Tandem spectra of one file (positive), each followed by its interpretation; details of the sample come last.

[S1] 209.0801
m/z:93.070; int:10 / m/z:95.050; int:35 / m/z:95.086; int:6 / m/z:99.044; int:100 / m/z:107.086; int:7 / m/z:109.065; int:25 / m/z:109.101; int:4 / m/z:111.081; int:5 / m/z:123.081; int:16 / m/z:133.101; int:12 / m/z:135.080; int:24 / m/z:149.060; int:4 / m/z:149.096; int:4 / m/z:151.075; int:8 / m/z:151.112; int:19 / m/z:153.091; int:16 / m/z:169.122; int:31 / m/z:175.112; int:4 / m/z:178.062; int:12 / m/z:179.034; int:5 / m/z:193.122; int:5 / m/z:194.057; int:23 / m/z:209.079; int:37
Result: Likely formula C11H12O4 ([M+H]+, ion C11H13O4+). Elutes at 1.9 min.
Fragment ions: 209.079 C11H13O4+ (precursor) | 194.057 C10H10O4+• | 179.034 C9H7O4+ (C2H6 lost) | 178.062 C10H10O3+• | 153.091 C9H13O2+ (C2O2 lost) | 151.075 C9H11O2+ (C2H2O2 lost) | 149.060 C9H9O2+ (C2H4O2 lost) | 111.081 C7H11O+ (C4H2O3 lost) | 109.101 C8H13+ (C3O4 lost) | 109.065 C7H9O+ | 107.086 C8H11+ | 99.044 C5H7O2+ | 95.086 C7H11+ | 95.050 C6H7O+ | 93.070 C7H9+
Candidates for C11H12O4 [M+H]+, with the chance of each: 0.21 4,6,7-trimethoxy-1-benzofuran, COc1cc(OC)c2ccoc2c1OC | 0.04 4,5,7-trimethoxy-2-benzofuran, COc1cc(OC)c2cocc2c1OC | 0.04 4,5,6-trimethoxy-1-benzofuran, COc1cc2occc2c(OC)c1OC | 0.71 other

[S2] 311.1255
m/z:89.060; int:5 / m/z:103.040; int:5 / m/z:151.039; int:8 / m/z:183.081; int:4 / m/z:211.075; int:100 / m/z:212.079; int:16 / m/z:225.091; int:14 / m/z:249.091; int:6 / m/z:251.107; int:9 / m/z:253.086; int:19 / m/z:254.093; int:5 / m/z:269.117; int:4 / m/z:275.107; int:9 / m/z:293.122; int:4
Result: Ranked ion formulas (unconfirmed): C17H20NaO4+ (score 0.12, explains 67%). Elutes at 2.0 min.

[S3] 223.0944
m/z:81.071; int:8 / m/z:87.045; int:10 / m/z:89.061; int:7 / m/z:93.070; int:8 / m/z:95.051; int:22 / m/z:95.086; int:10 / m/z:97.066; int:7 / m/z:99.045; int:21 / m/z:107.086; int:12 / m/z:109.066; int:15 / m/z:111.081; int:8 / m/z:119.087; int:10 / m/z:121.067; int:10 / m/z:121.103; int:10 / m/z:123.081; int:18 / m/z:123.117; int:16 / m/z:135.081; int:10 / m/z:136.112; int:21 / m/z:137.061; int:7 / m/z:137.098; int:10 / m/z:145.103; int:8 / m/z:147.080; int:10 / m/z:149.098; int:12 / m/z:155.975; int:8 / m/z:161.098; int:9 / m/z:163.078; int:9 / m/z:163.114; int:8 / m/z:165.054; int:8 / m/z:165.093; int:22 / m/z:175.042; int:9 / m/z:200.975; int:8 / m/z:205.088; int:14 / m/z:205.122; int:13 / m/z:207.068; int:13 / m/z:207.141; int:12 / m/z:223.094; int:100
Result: Best ion formula, uncertain: C10H16NaO4+. This scan alone may not settle the call. Elutes at 1.8 min.

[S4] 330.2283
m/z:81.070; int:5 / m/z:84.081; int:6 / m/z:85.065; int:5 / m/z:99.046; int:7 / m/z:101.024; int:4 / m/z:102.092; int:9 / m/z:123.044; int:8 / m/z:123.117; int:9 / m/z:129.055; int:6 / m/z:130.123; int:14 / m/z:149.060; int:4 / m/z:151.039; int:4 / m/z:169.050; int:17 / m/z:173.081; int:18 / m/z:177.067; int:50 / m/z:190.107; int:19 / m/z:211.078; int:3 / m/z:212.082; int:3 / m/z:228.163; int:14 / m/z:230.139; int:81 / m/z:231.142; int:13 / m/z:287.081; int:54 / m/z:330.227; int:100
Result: Best ion formula, uncertain: C17H32NO5+. This scan alone may not settle the call. Elutes at 2.0 min.
Fragment ions: 330.227 C17H32NO5+ (precursor) | 230.139 C11H20NO4+ | 190.107 C8H16NO4+ | 173.081 C8H13O4+ | 169.050 C8H9O4+ | 151.039 C8H7O3+ | 149.060 C9H9O2+ | 130.123 C7H16NO+ | 129.055 C6H9O3+ | 123.117 C9H15+ | 123.044 C7H7O2+ | 102.092 C5H12NO+ | 101.024 C4H5O3+ | 85.065 C5H9O+ | 84.081 C5H10N+ | 81.070 C6H9+
Candidates for C17H31NO5 [M+H]+, with the chance of each: 0.08 CCOC(=O)CCC(=O)OCCN1C(C)(C)CC(O)CC1(C)C (in silico) | 0.05 CCOC(=O)CCC(=O)OC(C)N1C(C)(C)CC(O)CC1(C)C | 0.87 other

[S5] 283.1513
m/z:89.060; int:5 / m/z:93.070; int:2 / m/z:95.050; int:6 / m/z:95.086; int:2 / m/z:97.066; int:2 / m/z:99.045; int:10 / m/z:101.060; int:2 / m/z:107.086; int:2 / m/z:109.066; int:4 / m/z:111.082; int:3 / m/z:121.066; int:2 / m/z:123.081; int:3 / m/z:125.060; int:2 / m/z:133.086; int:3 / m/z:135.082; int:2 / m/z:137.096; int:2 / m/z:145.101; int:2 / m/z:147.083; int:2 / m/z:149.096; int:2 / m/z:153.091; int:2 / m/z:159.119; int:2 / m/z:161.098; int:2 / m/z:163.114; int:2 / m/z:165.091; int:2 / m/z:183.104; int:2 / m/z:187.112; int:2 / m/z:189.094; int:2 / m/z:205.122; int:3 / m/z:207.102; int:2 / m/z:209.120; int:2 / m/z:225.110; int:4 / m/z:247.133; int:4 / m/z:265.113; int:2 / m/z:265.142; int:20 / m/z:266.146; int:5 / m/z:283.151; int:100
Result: Likely formula C13H24O5 ([M+Na]+, ion C13H24NaO5+). This scan alone may not settle the call. Elutes at 1.9 min.
Fragment ions: 283.151 C13H24NaO5+ (precursor) | 265.142 C13H22NaO4+ (H2O lost) | 225.110 C10H18NaO4+ (C3H6O lost) | 205.122 C13H17O2+ (H7NaO3 lost) | 187.112 C13H15O+ (H9NaO4 lost) | 165.091 C10H13O2+ | 153.091 C9H13O2+ | 149.096 C10H13O+ | 145.101 C11H13+ | 137.096 C9H13O+ | 133.086 C6H13O3+ | 125.060 C7H9O2+ | 107.086 C8H11+ | 101.060 C5H9O2+ | 99.045 C5H7O2+ | 95.086 C7H11+ | 95.050 C6H7O+ | 93.070 C7H9+ | 89.060 C4H9O2+

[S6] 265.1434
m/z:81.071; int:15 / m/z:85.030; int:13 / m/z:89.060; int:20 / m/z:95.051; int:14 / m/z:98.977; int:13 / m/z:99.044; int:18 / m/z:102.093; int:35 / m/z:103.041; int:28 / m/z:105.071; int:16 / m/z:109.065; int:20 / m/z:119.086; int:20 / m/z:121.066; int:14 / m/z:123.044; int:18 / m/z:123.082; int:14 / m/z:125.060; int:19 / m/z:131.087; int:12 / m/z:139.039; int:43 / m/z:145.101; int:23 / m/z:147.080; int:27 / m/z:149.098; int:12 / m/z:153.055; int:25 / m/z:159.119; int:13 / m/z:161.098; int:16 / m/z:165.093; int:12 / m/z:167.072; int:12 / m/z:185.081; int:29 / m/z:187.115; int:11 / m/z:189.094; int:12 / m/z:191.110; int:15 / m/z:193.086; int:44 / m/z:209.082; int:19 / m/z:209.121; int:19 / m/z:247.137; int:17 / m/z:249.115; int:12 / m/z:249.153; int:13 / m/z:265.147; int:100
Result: Mass differences fit C4H8 to 209.082, C6H10O4 to 119.086. Small ions: 153.055 C8H9O3+, 145.101 C11H13+, 139.039 C7H7O3+, 125.060 C7H9O2+, 123.044 C7H7O2+, 119.086 C9H11+, 109.065 C7H9O+, 99.044 C5H7O2+, 89.060 C4H9O2+. Often a marker: 89.060 (polyethylene glycol unit); isomers are possible. Elutes at 1.7 min.

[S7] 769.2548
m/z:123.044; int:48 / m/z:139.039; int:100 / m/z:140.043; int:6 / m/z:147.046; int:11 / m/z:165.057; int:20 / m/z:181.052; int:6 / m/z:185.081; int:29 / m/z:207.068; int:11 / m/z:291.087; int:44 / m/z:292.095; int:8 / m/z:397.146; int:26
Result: Small ions: 139.039 C7H7O3+, 123.044 C7H7O2+. Elutes at 1.8 min.

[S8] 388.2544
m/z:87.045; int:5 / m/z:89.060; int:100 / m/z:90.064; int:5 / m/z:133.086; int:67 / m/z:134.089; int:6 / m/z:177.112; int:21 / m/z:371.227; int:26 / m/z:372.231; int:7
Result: [M+NH4]+ of C16H34O9, probably Octaethylene glycol, OCCOCCOCCOCCOCCOCCOCCOCCO. Class: Organooxygen compounds. Elutes at 2.0 min.
Fragment ions: 371.227 C16H35O9+ (NH3 lost) | 177.112 C8H17O4+ (*CCOCCOCCOCCO) | 133.086 C6H13O3+ (*CCOCCOCCO) | 89.060 C4H9O2+ (*CCOCCO) | 87.045 C4H7O2+
Candidates for C16H34O9 [M+NH4]+, with the chance of each: 0.89 Octaethylene glycol, OCCOCCOCCOCCOCCOCCOCCOCCO | 0.11 other

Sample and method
Source given for the study: environmental samples
Instrument: Q Exactive
Preparation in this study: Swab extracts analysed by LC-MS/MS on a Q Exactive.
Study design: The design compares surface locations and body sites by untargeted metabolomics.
Material: car surface swab
Area: driver
Project: MS Human habitat Group 3
